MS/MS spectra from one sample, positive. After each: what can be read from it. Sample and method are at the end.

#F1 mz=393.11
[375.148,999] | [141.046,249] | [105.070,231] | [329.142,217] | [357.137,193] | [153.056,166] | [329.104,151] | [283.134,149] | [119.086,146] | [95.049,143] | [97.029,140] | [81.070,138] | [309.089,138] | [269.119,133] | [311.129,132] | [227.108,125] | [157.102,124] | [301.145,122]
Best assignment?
Fragments with one fitting formula: 157.102 C12H13+, 119.086 C9H11+, 105.070 C8H9+, 97.029 C5H5O2+, 95.049 C6H7O+, 81.070 C6H9+. No formula scored well. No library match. Retention time: 4.0 min.

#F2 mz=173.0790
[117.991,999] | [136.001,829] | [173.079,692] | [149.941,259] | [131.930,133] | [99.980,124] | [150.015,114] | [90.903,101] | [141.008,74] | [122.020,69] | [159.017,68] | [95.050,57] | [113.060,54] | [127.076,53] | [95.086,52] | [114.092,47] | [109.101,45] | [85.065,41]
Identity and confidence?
No formula scored well. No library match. Retention time: 0.7 min.

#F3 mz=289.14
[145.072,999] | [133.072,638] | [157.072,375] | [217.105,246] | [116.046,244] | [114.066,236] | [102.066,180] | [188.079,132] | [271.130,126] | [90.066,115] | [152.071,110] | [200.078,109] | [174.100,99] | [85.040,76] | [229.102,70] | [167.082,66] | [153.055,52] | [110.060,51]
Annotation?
The ion at 145.072 would be the monomer if this is a proton-bound dimer. Fragments with one fitting formula: 167.082 C8H11N2O2+, 153.055 C8H9O3+, 152.071 C8H10NO2+, 114.066 C4H8N3O+, 110.060 C6H8NO+, 102.066 C3H8N3O+, 85.040 C3H5N2O+. No formula scored well. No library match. Retention time: 1.2 min.

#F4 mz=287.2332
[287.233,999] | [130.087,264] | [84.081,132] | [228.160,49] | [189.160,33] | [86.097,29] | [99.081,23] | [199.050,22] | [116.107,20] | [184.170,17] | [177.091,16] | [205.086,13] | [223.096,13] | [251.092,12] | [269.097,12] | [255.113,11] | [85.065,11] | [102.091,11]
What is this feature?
Fragments with one fitting formula: 130.087 C6H12NO2+, 116.107 C6H14NO+, 99.081 C6H11O+, 86.097 C5H12N+, 84.081 C5H10N+. Often a marker: 84.081 (lysine or pipecolate immonium); isomers are possible. No formula scored well. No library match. Retention time: 3.5 min.

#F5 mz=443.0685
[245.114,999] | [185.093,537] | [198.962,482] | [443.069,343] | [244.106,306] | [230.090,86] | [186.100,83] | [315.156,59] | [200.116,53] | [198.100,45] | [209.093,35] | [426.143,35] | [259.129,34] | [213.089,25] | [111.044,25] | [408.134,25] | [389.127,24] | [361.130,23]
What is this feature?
No formula scored well. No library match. Retention time: 3.2 min.

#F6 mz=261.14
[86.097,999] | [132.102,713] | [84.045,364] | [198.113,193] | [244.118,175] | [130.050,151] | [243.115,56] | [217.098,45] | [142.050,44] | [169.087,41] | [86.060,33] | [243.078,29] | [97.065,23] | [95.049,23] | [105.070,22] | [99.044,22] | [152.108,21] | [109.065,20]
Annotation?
Fragments with one fitting formula: 132.102 C6H14NO2+, 86.097 C5H12N+, 84.045 C4H6NO+. Often a marker: 86.097 (leucine or isoleucine immonium), 84.045 (glutamate or glutamine fragment); isomers are possible. No formula scored well. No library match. Retention time: 2.7 min.

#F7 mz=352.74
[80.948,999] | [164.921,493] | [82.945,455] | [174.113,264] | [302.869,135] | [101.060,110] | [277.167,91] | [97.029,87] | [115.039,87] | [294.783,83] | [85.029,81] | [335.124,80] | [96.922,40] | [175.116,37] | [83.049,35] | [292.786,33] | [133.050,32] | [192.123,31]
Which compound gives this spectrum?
Reads as inorganic or metal-containing ion. Retention time: 0.6 min.

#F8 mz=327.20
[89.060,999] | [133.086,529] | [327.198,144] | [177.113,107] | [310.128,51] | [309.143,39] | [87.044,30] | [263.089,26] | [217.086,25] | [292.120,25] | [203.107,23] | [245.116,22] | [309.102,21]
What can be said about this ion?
Fragments with one fitting formula: 133.086 C6H13O3+, 89.060 C4H9O2+. Often a marker: 133.086 (polyethylene glycol unit), 89.060 (polyethylene glycol unit); isomers are possible. No formula scored well. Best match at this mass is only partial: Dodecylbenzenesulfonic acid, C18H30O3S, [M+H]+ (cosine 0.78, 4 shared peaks). Retention time: 3.2 min.

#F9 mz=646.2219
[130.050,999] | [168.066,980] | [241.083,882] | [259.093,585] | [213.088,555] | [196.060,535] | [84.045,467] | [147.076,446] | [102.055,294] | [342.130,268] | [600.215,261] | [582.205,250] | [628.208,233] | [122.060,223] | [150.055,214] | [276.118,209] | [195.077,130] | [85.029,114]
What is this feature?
Fragments with one fitting formula: 168.066 C8H10NO3+, 150.055 C8H8NO2+, 130.050 C5H8NO3+, 122.060 C7H8NO+, 102.055 C4H8NO2+, 85.029 C4H5O2+, 84.045 C4H6NO+. Often a marker: 84.045 (glutamate or glutamine fragment); isomers are possible. No formula scored well. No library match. Retention time: 1.0 min.

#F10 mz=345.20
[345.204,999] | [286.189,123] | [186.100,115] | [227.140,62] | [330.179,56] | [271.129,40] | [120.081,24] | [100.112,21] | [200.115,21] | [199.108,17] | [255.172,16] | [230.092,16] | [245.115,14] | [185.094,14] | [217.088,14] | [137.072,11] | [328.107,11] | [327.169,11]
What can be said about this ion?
Fragments with one fitting formula: 137.072 C7H9N2O+, 120.081 C8H10N+, 100.112 C6H14N+. Often a marker: 120.081 (phenylalanine immonium); isomers are possible. No formula scored well. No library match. Retention time: 2.2 min.

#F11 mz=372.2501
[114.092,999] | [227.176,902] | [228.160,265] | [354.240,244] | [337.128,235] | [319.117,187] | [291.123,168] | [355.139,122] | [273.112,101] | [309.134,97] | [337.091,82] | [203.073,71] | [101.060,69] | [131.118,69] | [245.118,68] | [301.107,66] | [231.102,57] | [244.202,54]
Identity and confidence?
Fragments with one fitting formula: 131.118 C6H15N2O+, 114.092 C6H12NO+, 101.060 C5H9O2+. No formula scored well. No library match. Retention time: 3.7 min.

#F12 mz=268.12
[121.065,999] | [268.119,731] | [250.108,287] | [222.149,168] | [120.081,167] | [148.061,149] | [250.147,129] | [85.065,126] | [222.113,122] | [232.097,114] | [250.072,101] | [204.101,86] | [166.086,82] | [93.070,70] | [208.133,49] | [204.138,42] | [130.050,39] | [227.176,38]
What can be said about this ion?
Fragments with one fitting formula: 148.061 C5H10NO4+, 121.065 C8H9O+, 120.081 C8H10N+, 93.070 C7H9+, 85.065 C5H9O+. Often a marker: 120.081 (phenylalanine immonium); isomers are possible. No formula scored well. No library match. Retention time: 2.5 min.

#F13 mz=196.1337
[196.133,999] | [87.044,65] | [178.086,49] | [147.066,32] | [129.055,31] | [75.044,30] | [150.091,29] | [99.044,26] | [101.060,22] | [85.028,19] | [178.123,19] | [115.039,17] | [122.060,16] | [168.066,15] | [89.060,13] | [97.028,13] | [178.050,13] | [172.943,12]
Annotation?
Fragments with one fitting formula: 150.091 C9H12NO+, 122.060 C7H8NO+, 101.060 C5H9O2+, 99.044 C5H7O2+, 97.028 C5H5O2+, 89.060 C4H9O2+, 87.044 C4H7O2+, 85.028 C4H5O2+, 75.044 C3H7O2+. Often a marker: 89.060 (polyethylene glycol unit); isomers are possible. No formula scored well. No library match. Retention time: 0.9 min.

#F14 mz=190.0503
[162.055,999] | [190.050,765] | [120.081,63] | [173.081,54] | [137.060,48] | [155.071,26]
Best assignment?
No formula scored well. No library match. Retention time: 3.0 min.

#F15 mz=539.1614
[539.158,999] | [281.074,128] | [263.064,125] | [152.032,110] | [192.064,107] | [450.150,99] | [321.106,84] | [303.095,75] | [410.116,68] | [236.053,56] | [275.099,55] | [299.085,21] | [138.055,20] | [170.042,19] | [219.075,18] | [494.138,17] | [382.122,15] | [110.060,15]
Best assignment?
Fragments with one fitting formula: 138.055 C7H8NO2+. No formula scored well. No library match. Retention time: 0.9 min.

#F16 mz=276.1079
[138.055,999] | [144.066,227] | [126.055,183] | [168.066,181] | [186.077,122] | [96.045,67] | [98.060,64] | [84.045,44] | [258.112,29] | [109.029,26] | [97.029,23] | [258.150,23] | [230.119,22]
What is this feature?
Fragments with one fitting formula: 168.066 C8H10NO3+, 144.066 C6H10NO3+, 138.055 C7H8NO2+, 126.055 C6H8NO2+, 98.060 C5H8NO+, 96.045 C5H6NO+. No formula scored well. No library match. Retention time: 1.5 min.

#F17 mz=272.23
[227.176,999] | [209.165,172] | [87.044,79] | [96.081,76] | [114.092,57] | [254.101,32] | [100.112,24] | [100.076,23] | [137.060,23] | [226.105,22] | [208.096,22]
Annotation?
No formula scored well. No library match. Retention time: 2.5 min.

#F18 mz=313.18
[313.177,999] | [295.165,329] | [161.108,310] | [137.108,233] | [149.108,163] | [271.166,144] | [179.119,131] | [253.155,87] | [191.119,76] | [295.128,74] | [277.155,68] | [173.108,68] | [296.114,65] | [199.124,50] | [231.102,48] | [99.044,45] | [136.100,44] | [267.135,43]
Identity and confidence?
Fragments with one fitting formula: 161.108 C10H13N2+, 149.108 C9H13N2+, 137.108 C8H13N2+, 99.044 C5H7O2+. No formula scored well. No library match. Retention time: 3.1 min.

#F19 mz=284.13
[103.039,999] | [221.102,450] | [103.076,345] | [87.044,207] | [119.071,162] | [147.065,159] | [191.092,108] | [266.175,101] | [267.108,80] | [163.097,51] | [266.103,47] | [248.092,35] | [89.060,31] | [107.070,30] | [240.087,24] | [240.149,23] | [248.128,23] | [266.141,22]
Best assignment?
Fragments with one fitting formula: 119.071 C5H11O3+, 103.076 C5H11O2+, 103.039 C4H7O3+, 87.044 C4H7O2+. No formula scored well. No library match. Retention time: 2.5 min.

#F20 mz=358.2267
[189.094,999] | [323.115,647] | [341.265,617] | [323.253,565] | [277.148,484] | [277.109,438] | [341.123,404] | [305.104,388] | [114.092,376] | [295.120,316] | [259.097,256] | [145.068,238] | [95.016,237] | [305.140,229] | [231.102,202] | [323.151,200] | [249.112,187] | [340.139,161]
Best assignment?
Fragments with one fitting formula: 114.092 C6H12NO+. No formula scored well. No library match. Retention time: 3.7 min.

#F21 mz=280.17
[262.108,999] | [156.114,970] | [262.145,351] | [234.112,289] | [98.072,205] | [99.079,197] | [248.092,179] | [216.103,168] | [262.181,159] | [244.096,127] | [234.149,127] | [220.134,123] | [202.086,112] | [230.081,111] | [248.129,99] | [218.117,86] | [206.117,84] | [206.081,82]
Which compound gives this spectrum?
No formula scored well. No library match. Retention time: 3.2 min.

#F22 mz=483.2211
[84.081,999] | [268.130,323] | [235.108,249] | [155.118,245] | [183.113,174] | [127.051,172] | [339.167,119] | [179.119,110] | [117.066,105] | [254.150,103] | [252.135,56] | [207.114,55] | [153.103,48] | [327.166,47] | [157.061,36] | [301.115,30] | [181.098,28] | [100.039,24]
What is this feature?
Fragments with one fitting formula: 155.118 C8H15N2O+, 127.051 C5H7N2O2+, 117.066 C4H9N2O2+, 84.081 C5H10N+. Often a marker: 84.081 (lysine or pipecolate immonium); isomers are possible. No formula scored well. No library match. Retention time: 3.4 min.

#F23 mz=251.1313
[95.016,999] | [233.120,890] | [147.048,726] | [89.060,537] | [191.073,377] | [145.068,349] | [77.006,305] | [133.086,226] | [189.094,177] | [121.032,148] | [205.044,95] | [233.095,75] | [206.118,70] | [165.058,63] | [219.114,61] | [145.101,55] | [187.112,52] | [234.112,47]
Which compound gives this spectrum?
Fragments with one fitting formula: 145.101 C11H13+, 133.086 C6H13O3+, 89.060 C4H9O2+. Often a marker: 133.086 (polyethylene glycol unit), 89.060 (polyethylene glycol unit); isomers are possible. No formula scored well. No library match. Retention time: 3.3 min.

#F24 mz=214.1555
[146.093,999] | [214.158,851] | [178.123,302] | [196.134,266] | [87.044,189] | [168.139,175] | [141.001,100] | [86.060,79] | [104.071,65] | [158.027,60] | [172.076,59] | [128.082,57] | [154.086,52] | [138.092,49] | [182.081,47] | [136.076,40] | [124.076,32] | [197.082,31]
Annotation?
Fragments with one fitting formula: 168.139 C10H18NO+, 154.086 C8H12NO2+, 146.093 C5H12N3O2+, 128.082 C5H10N3O+, 104.071 C4H10NO2+, 87.044 C4H7O2+, 86.060 C4H8NO+. No formula scored well. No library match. Retention time: 3.7 min.

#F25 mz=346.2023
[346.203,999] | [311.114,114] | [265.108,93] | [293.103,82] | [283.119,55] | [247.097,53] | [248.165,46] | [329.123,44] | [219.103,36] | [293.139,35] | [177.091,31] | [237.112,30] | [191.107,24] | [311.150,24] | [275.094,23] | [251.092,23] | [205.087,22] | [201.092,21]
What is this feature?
No formula scored well. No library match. Retention time: 3.7 min.

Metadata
Source given for the study: environmental samples
Acquired on: Q Exactive
Setting: coral reef, Moorea
Material: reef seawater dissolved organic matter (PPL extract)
Extract: solid-phase extraction (PPL)
Title: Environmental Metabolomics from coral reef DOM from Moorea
